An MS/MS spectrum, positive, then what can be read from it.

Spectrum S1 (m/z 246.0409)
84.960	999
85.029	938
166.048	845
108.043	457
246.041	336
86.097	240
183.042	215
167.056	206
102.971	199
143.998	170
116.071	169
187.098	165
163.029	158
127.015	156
Ion formula probably C7H13NNaO5S+. Elutes at 102 s.
Fragment ions: 246.041 C7H13NNaO5S+ (precursor); 166.048 C6H9NNaO3+ loss of CH4O2S; 143.998 CH6NO5S+ loss of C6H7Na; 116.071 C5H10NO2+ loss of C2H3NaO3S; 108.043 C4H7NNaO+ loss of C3H6O4S; 86.097 C5H12N+ loss of C2HNaO5S; 85.029 C4H5O2+ loss of C3H8NNaO3S

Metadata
Sample origin: Homo sapiens
Acquired on: Q-Exactive
Preparation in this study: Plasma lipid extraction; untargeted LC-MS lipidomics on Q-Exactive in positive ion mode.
Material: plasma
Method: positive mode LC-MS, Q-Exactive
Clinical group: normal control
Title: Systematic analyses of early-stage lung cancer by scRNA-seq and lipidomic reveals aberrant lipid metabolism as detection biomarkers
